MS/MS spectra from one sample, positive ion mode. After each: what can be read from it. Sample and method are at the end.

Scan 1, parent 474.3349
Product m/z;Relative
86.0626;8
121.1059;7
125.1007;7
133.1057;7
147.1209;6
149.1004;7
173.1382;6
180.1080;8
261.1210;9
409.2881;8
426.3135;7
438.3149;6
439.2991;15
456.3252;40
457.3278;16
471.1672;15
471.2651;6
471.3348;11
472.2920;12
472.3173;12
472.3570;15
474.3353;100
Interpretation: Precursor loses H2O to 456.3252, H2O + NH3 to 439.2991, 2 H2O to 438.3149. Small ions: 86.0626 C4H8NO+. No formula scored well. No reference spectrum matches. RT = 306 s

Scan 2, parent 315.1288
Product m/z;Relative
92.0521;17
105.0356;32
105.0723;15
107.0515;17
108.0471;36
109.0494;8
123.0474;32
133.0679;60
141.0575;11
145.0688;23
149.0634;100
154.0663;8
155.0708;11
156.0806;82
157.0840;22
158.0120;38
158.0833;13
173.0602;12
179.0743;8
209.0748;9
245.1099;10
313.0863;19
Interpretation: No formula scored well. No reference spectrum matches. RT = 229 s

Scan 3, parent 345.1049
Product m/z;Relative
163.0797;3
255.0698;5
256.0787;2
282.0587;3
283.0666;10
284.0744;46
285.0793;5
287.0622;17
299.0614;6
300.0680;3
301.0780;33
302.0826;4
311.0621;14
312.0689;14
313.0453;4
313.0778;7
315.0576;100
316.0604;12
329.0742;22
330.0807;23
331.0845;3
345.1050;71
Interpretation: Candidate ion formulas, none certain: C15H21O7S+ 0.09. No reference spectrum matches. RT = 248 s

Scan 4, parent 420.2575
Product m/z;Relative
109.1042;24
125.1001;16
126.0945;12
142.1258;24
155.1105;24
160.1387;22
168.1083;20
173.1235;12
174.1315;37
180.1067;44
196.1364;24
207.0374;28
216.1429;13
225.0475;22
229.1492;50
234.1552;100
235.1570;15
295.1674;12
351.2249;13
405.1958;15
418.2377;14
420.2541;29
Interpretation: Small ions: 142.1258 C8H16NO+. No formula scored well. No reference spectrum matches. RT = 232 s

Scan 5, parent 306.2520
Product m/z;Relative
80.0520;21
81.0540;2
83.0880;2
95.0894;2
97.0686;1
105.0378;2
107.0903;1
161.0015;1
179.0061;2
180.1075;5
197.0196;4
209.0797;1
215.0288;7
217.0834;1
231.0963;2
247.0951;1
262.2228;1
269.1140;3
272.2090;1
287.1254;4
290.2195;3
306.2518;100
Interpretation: Small ions: 83.0880 C6H11+, 80.0520 C5H6N+. No formula scored well. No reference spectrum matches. RT = 277 s

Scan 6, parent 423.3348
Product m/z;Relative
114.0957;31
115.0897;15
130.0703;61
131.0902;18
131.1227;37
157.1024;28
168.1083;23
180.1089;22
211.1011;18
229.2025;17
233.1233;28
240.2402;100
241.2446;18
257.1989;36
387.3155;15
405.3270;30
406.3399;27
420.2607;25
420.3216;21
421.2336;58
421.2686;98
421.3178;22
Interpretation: Precursor loses H2O to 405.3270, 2 H2O to 387.3155. No formula scored well. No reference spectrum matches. RT = 307 s

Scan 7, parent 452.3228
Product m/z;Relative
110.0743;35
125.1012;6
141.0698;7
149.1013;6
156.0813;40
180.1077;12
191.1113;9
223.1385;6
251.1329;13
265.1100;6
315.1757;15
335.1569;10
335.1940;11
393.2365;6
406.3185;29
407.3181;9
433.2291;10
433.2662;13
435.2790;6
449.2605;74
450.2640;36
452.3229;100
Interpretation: Precursor loses CH2O2 to 406.3185. No formula scored well. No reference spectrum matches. RT = 257 s

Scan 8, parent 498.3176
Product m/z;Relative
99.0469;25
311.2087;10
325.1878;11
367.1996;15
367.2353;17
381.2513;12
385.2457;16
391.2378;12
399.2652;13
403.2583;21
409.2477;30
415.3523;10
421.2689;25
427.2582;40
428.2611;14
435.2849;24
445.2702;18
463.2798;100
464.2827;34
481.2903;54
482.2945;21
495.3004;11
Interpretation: Precursor loses NH3 to 481.2903, H2O + NH3 to 463.2798. Candidate ion formulas, none certain: C25H44N3O7+ 0.34. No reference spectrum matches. RT = 258 s

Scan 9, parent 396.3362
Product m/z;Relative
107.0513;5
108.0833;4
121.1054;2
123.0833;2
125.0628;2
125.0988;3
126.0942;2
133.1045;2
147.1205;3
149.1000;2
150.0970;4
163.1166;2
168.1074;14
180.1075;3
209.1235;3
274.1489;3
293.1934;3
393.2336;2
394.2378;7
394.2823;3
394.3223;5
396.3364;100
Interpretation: Small ions: 126.0942 C7H12NO+, 125.0988 C8H13O+, 123.0833 C8H11O+, 108.0833 C7H10N+. No formula scored well. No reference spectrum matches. RT = 269 s

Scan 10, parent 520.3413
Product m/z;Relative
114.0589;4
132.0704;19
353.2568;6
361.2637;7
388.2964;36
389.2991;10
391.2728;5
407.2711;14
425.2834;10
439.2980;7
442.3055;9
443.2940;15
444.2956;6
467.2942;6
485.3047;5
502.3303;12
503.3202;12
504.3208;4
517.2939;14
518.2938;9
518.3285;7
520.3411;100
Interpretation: Precursor loses NH3 to 503.3202, H2O to 502.3303, H2O + NH3 to 485.3047. Candidate ion formulas, none certain: C26H51NO7P+ 0.68. The first would be C26H50NO7P as [M+H]+. Under C26H51NO7P+: main product ions: 503.3202 C26H48O7P+, 502.3303 C26H49NO6P+, 485.3047 C26H46O6P+, 467.2942 C26H44O5P+, 443.2940 C24H44O5P+, 439.2980 C25H44O4P+, 425.2834 C24H42O4P+, 388.2964 C21H43NO3P+. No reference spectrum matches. RT = 287 s

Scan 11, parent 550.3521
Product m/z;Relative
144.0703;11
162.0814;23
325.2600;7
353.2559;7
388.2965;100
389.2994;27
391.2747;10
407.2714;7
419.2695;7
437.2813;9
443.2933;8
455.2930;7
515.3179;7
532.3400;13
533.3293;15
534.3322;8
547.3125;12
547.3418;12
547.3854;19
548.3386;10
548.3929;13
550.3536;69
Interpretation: Precursor loses NH3 to 533.3293. Candidate ion formulas, none certain: C27H53NO8P+ 0.69; C29H48N3O7+ 0.22. The first would be C27H52NO8P as [M+H]+. Under C27H53NO8P+: main product ions: 533.3293 C27H50O8P+, 532.3400 C27H51NO7P+, 515.3179 C27H48O7P+, 455.2930 C25H44O5P+, 443.2933 C24H44O5P+, 388.2965 C21H43NO3P+. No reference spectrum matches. RT = 283 s

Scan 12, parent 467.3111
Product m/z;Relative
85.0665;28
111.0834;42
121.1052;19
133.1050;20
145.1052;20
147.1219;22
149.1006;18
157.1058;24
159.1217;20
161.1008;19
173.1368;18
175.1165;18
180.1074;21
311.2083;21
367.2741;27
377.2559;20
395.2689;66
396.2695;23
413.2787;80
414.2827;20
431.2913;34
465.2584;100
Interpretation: Precursor loses 2 H2O to 431.2913, 3 H2O to 413.2787. No formula scored well. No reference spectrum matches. RT = 260 s

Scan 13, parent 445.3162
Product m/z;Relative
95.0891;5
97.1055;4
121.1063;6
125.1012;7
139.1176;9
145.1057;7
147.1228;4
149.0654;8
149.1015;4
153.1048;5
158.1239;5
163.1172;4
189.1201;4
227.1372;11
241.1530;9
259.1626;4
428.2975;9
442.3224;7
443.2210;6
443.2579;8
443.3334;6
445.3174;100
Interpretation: No formula scored well. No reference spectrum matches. RT = 306 s

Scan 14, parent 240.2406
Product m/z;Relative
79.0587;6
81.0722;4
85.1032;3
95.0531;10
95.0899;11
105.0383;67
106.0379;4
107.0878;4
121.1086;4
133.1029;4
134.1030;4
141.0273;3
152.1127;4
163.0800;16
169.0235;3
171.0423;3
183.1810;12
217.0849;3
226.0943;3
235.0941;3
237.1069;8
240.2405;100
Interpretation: No formula scored well. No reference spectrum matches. RT = 309 s

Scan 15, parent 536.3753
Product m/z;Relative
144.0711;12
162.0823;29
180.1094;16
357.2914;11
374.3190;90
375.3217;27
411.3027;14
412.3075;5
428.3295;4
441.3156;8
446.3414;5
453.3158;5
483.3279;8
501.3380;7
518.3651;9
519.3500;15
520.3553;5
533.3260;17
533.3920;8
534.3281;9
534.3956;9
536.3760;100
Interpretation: Precursor loses NH3 to 519.3500. Candidate ion formulas, none certain: C27H55NO7P+ 0.40. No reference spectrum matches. RT = 322 s

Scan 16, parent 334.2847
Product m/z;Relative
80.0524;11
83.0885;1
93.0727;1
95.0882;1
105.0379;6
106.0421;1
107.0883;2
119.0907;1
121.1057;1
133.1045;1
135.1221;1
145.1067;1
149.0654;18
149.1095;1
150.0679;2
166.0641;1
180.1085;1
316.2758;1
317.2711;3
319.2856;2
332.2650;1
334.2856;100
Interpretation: Small ions: 107.0883 C8H11+, 95.0882 C7H11+. No formula scored well. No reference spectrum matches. RT = 313 s

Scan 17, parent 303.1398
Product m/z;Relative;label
107.0876;13;C8H11+
119.0888;12;C6H15S+
132.0323;22;
138.0953;18;
142.0877;12;C7H12NO2+
145.1040;14;
165.0593;38;C6H13O3S+
180.1062;49;C7H18NO2S+
201.1415;13;
207.1060;27;C9H19O3S+
209.0748;18;C10H13N2OS+
212.1097;14;
215.1258;12;
228.0948;22;
229.1388;65;C11H21N2OS+
233.0842;15;C10H17O4S+
242.1110;13;
243.1178;38;C11H19N2O2S+
257.1342;100;C12H21N2O2S+
258.1328;14;
285.1281;21;C13H21N2O3S+
301.1611;13;
Interpretation: Ion formula probably C13H23N2O4S+. A better scan would help confirm this. Confidence 0.68. RT = 230 s

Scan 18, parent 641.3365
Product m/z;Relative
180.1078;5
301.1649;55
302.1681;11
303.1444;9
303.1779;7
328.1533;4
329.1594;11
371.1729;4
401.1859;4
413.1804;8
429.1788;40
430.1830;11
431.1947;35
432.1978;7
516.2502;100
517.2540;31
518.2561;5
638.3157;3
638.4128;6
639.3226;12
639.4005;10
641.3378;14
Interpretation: Candidate ion formulas, none certain: C34H49N4O6S+ 0.08. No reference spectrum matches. RT = 310 s

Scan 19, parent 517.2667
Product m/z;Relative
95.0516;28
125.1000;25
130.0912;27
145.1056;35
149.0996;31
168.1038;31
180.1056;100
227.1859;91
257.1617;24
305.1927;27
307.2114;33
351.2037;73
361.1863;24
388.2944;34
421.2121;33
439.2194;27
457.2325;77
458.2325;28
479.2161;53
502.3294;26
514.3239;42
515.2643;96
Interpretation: Precursor loses C6H6 to 439.2194. Small ions: 95.0516 C6H7O+. No formula scored well. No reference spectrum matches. RT = 262 s

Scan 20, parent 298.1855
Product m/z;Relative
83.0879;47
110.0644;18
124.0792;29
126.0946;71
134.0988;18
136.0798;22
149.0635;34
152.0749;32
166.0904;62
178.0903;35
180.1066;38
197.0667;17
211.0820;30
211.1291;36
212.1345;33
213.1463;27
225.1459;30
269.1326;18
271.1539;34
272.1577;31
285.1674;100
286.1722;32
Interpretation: Small ions: 83.0879 C6H11+. No formula scored well. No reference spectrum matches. RT = 245 s

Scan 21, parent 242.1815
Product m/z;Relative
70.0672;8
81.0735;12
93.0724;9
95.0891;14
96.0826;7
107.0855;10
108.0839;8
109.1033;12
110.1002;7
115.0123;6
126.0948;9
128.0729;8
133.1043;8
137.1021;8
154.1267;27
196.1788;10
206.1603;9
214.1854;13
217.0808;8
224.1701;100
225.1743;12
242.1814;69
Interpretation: No formula scored well. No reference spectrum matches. RT = 254 s

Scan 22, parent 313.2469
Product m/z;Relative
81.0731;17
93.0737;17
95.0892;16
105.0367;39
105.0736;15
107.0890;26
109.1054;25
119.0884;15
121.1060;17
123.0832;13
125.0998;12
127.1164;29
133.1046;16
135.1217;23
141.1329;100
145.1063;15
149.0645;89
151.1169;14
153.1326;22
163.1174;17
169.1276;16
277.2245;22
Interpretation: No formula scored well. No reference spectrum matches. RT = 303 s

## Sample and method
Source: Homo sapiens
MS platform: impact
Sample metadata: extract: methanol-water (1:1); method: C18 reverse phase, positive ESI, Bruker Maxis Impact; material: feces; clinical group: type 1 diabetes
Title: SEED Grants - - Fecal
MassIVE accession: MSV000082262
